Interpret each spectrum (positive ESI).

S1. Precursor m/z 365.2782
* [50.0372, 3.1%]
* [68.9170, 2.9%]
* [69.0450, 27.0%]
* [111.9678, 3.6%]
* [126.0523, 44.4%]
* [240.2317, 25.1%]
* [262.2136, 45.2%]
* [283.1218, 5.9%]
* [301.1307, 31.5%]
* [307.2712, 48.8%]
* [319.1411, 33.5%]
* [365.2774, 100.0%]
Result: Likely Lauramidopropyl betaine, CCCCCCCCCCCC(=O)NCCC[N+](C)(C)CC(=O)[O-] or a close isomer (C19H38N2O3, [M+Na]+). Likely class: Carboxylic acids and derivatives. Elutes at 4.9 min.
Peaks: 69.0450 C3H5N2+; 126.0523 C4H9NNaO2+; 240.2317 C15H30NO+; 262.2136 C15H29NNaO+; 307.2712 C17H36N2NaO+; 365.2774 precursor
Chance of each structure for C19H38N2O3 [M+Na]+: Lauramidopropyl betaine, CCCCCCCCCCCC(=O)NCCC[N+](C)(C)CC(=O)[O-] (0.89); other (0.11)

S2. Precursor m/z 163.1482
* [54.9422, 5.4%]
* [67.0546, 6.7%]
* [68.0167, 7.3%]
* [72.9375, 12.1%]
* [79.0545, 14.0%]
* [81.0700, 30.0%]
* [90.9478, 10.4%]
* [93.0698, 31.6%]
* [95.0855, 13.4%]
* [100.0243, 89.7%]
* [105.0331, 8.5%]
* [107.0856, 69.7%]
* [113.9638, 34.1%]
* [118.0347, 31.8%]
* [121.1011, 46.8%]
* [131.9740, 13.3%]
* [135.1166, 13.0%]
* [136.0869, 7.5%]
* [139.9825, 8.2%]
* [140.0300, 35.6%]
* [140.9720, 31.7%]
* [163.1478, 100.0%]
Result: The ion is C12H19+. Elutes at 4.9 min.

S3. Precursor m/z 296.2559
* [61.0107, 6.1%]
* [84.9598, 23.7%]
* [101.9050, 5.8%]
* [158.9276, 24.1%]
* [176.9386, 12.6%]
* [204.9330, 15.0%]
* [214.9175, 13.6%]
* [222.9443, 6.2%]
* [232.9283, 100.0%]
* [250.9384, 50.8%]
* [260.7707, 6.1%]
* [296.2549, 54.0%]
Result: Reads as inorganic or metal-containing ion. Elutes at 5.0 min.

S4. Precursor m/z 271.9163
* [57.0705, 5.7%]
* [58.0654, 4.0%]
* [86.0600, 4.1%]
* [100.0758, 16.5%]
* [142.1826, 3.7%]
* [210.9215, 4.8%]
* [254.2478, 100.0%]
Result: Reads as inorganic or metal-containing ion. This scan alone may not settle the call. Elutes at 5.1 min.

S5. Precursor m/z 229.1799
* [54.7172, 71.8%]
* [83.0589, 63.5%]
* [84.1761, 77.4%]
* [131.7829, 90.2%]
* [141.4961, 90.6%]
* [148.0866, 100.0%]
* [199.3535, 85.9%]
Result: The ion is C13H25O3+. This scan alone may not settle the call. Some main peaks are unassigned, so the spectrum may be mixed. Elutes at 5.2 min.

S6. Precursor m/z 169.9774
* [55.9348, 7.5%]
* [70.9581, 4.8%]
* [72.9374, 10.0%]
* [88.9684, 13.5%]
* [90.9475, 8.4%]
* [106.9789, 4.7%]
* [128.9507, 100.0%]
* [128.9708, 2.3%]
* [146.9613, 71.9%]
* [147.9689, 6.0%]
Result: Reads as inorganic or metal-containing ion. Elutes at 5.1 min.

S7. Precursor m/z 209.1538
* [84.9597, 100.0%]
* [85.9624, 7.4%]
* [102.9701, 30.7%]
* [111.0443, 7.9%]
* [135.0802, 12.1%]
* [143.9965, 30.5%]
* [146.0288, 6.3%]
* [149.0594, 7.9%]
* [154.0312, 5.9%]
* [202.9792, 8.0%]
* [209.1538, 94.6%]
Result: Ion formula probably C13H21O2+. This scan alone may not settle the call. Some main peaks are unassigned, so the spectrum may be mixed. Elutes at 5.2 min.

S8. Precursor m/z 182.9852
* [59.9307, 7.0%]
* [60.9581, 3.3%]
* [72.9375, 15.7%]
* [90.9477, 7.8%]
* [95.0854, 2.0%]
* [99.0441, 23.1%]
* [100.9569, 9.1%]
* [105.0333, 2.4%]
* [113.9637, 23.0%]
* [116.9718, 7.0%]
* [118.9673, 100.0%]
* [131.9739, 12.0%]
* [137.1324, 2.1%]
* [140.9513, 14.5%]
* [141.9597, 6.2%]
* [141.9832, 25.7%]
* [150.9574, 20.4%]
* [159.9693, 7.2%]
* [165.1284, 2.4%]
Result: Reads as inorganic or metal-containing ion. Elutes at 5.1 min.

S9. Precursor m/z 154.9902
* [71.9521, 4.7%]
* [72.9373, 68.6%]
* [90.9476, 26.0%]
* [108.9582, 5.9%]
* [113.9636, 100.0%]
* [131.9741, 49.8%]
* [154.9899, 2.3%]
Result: Reads as inorganic or metal-containing ion. Elutes at 4.9 min.

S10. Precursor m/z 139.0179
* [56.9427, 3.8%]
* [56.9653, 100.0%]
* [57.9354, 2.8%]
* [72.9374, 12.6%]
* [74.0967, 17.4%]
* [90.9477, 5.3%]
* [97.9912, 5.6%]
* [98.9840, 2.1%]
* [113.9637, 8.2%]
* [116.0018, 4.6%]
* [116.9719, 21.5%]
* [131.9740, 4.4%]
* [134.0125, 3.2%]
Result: Reads as inorganic or metal-containing ion. Elutes at 5.2 min.

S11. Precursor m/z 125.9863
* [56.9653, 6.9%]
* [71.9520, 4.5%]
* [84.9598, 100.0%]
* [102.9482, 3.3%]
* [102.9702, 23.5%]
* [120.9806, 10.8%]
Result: Probably not a sample metabolite as such: calcium adduct ion, CaC3H4NO2+. Elutes at 5.2 min.

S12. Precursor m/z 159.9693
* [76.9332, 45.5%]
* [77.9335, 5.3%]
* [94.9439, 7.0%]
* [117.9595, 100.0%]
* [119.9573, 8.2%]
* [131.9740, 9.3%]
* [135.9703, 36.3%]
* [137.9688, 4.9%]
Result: Reads as inorganic or metal-containing ion. Elutes at 5.1 min.

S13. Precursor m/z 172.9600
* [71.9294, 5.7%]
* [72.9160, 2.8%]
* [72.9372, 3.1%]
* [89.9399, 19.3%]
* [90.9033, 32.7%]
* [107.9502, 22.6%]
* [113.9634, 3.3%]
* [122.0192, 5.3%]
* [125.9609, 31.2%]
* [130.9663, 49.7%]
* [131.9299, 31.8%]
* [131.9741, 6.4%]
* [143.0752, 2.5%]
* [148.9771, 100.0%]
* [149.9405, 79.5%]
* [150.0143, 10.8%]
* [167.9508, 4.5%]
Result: Reads as inorganic or metal-containing ion. Elutes at 5.2 min.

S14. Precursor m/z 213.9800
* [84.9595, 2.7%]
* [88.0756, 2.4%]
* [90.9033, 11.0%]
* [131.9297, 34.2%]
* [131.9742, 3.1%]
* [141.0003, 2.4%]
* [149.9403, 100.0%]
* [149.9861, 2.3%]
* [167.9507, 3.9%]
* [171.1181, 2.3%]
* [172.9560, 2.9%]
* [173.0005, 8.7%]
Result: Reads as inorganic or metal-containing ion. Elutes at 5.0 min.

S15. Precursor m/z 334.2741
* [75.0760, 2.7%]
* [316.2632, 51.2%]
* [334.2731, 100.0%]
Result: The ion is C21H36NO2+. This scan alone may not settle the call. Elutes at 5.2 min.
Peaks: 316.2632 C21H34NO+; 334.2731 precursor
Chance of each structure for C21H35NO2 [M+H]+: Preubetain H, CC(O)CCCCCCCC1CC(O)C(Cc2ccccc2)N1C (0.09); Preubetain I, CCC(O)CCCCCCC1CC(O)C(Cc2ccccc2)N1C (0.04); Preubetain K, CCCC(O)CCCCCC1CC(O)C(Cc2ccccc2)N1C (0.03); other (0.84)

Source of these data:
Source: Homo sapiens
Acquired on: Q Exactive
Sampling clock time: 5:20
Clinical group: sleep deprivation
Time: Visit2
Method: C18 positive mode Q Exactive
Extract: methanol-water (4:1)
Material: blood plasma
Project: ONR Primary - Human-Plasma
